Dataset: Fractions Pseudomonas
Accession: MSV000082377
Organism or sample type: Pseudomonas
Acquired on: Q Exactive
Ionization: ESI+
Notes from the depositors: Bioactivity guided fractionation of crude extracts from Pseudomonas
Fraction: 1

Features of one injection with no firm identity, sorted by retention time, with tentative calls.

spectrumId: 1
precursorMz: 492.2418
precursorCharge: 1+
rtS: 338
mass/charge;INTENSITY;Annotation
99.0804;342;C6H11O+
107.0855;465;C8H11+
119.0855;229;C9H11+
133.1012;270;C10H13+
203.1795;1000;C15H23+
208.0428;234;C10H10NO2S+
221.1901;406;C15H25O+
249.1849;451;C16H25O2+
267.1953;602;C16H27O3+
285.2058;974;C16H29O4+
Call: Best ion formula, uncertain: C26H38NO6S+. Estimated probability 0.60.

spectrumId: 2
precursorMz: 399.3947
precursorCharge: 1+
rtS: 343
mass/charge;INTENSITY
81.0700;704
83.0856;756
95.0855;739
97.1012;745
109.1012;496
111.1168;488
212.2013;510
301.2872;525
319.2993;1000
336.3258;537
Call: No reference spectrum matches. Tentative formulas, best first: C24H51N2O2+ (86% of fragment height). Small ions: 111.1168 C8H15+, 109.1012 C8H13+, 97.1012 C7H13+, 95.0855 C7H11+, 83.0856 C6H11+, 81.0700 C6H9+.

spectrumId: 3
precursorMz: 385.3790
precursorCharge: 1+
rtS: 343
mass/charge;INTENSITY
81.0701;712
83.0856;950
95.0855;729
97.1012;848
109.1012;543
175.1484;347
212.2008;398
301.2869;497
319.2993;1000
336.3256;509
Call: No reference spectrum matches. Tentative formulas, best first: C23H49N2O2+ (87% of fragment height). Small ions: 109.1012 C8H13+, 97.1012 C7H13+, 95.0855 C7H11+, 83.0856 C6H11+, 81.0701 C6H9+.

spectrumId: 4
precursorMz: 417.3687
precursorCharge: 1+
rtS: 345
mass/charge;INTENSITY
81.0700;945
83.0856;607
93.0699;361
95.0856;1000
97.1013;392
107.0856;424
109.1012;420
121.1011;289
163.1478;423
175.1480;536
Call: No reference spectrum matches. Tentative formulas, best first: C23H49N2O4+ (100% of fragment height). Assuming C23H49N2O4+: assigned ions: 175.1480 C13H19+, 163.1478 C12H19+, 121.1011 C9H13+, 109.1012 C8H13+, 107.0856 C8H11+, 97.1013 C7H13+, 95.0856 C7H11+, 93.0699 C7H9+, 83.0856 C6H11+, 81.0700 C6H9+.

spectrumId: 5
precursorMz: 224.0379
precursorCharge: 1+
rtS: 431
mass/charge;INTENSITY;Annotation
86.9899;32;C3H3OS+
105.0003;38;C3H5O2S+
113.9635;53;C3NO2S+
120.0443;650;C7H6NO+
141.9588;43;C4NO3S+
159.9695;62;
165.0773;36;
178.0322;360;C9H8NOS+
224.0376;1000;C10H10NO3S+ (precursor)
Call: [M+H]+ of C10H9NO3S; probably Dihydroaeruginoic acid, O=C(O)C1CSC(c2ccccc2O)=N1 or a near isomer. Estimated probability 0.75.
Structure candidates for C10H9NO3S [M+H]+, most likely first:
Dihydroaeruginoic acid, O=C(O)C1CSC(c2ccccc2O)=N1: 0.47
not listed: 0.53

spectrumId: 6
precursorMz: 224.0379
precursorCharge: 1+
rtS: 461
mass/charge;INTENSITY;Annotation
113.9637;132;C3NO2S+
120.0444;822;C7H6NO+
141.9586;148;C4NO3S+
155.9748;373;
159.9691;181;
165.0766;350;
177.9564;249;
178.0321;438;C9H8NOS+
200.9723;255;
224.0378;1000;C10H10NO3S+ (precursor)
Call: [M+H]+ of C10H9NO3S; best candidate, uncertain: Dihydroaeruginoic acid, O=C(O)C1CSC(c2ccccc2O)=N1. Estimated probability 0.65.
Structure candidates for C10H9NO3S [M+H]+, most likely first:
Dihydroaeruginoic acid, O=C(O)C1CSC(c2ccccc2O)=N1: 0.65
O=C(O)C1CN=C(c2ccc(O)cc2)S1: 0.04
O=C(O)C1CN=C(c2ccccc2O)S1: 0.03
not listed: 0.28
